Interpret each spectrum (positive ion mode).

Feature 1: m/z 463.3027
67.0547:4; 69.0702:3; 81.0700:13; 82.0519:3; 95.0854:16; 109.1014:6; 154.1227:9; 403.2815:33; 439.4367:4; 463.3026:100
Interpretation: Ion formula probably C25H44NaO6+. It comes off at 7.1 min.
Assigned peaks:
  67.0547 C5H7+
  69.0702 C5H9+
  81.0700 C6H9+
  95.0854 C7H11+
  109.1014 C8H13+
  403.2815 C23H40NaO4+
  463.3026 C25H44NaO6+ precursor

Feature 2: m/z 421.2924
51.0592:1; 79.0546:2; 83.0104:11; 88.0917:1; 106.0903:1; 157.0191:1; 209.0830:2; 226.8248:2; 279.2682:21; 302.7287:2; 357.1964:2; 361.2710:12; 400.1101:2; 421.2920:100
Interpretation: Ion formula probably C23H42NaO5+. It comes off at 7.1 min.
Structure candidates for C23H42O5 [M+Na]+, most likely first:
  0.12 2-methoxyethyl (Z,12R)-12-acetyloxyoctadec-9-enoate, CCCCCCC(CC=CCCCCCCCC(=O)OCCOC)OC(C)=O
  0.88 not listed
Assigned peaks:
  79.0546 C6H7+
  83.0104 C2H4NaO2+
  279.2682 C19H35O+
  361.2710 C21H38NaO3+
  421.2920 C23H42NaO5+ precursor

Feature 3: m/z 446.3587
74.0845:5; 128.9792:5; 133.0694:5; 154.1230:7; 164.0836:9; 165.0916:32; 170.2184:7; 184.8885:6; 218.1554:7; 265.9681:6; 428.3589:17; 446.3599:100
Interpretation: Small ions: 165.0916 C10H13O2+, 154.1230 C9H16NO+. No formula scored well. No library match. It comes off at 7.2 min.

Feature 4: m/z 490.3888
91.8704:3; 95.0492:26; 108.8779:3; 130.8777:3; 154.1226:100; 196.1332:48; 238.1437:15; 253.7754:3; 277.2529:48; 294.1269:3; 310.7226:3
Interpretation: Ion formula probably C30H52NO4+. It comes off at 7.3 min.
Structure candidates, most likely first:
  0.08 COC1CC2CC(O)CCC2(C)C2CC(OC)C3(C)C(C(C)CCC(=O)N4CCCC4)CCC3C12 as [M+H]+
  0.03 Corosolic acid, CC1CCC2(C(=O)O)CCC3(C)C(=CCC4C5(C)CC(O)C(O)C(C)(C)C5CCC43C)C2C1C as [M+NH4]+
  0.89 not listed
Assigned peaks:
  95.0492 C6H7O+
  154.1226 C9H16NO+
  196.1332 C11H18NO2+
  238.1437 C13H20NO3+
  277.2529 C19H33O+

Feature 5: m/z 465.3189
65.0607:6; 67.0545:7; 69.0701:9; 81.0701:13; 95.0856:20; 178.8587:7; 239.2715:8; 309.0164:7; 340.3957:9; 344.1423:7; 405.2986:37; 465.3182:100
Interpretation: Ion formula probably C25H46NaO6+. It comes off at 7.4 min.
Assigned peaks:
  67.0545 C5H7+
  69.0701 C5H9+
  81.0701 C6H9+
  95.0856 C7H11+
  405.2986 C23H42NaO4+
  465.3182 C25H46NaO6+ precursor

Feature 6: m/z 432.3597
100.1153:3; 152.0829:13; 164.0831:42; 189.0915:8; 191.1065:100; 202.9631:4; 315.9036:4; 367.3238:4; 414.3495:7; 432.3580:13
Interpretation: Candidate ion formulas, none certain: C26H46N3O2+ (score 0.51, explains 83%). Top candidate: [M+H]+ of C26H45N3O2. Assuming C26H46N3O2+: peaks explained: 414.3495 C26H44N3O+, 191.1065 C12H15O2+, 189.0915 C12H13O2+. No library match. It comes off at 7.4 min.

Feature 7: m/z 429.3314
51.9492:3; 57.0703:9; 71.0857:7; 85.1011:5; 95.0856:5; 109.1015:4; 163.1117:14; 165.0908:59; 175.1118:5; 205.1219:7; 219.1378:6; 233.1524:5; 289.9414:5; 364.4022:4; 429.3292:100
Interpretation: Small ions: 163.1117 C11H15O+, 109.1015 C8H13+, 95.0856 C7H11+, 85.1011 C6H13+, 71.0857 C5H11+, 57.0703 C4H9+. No formula scored well. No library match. It comes off at 7.8 min.

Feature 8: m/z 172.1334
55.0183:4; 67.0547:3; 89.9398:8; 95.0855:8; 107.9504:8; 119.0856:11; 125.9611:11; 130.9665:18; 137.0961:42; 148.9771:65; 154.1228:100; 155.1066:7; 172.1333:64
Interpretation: Tentatively gabapentin, NCC1(CC(=O)O)CCCCC1 or a related isomer (C9H17NO2, [M+H]+). Class: Carboxylic acids and derivatives. It comes off at 10.9 min.
Structure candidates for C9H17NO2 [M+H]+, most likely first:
  0.39 gabapentin, NCC1(CC(=O)O)CCCCC1
  0.61 not listed
Assigned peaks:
  95.0855 C7H11+
  119.0856 C9H11+
  137.0961 C9H13O+
  154.1228 C9H16NO+
  155.1066 C9H15O2+
  172.1333 C9H18NO2+ precursor

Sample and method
Species: Homo sapiens
MS platform: Q Exactive
Study design: Pilot metabolomics of people with rheumatoid arthritis on a diet intervention. Feces, blood plasma and blood serum were sampled before (day -14), at start (day 0) and after (day +14) the diet.
Clinical group: rheumatoid arthritis
Treatment: Rox diet
Time: 14 days after diet start
Material: feces
Data set: Pilot Data - Human Rheumatoid arthritis
Repository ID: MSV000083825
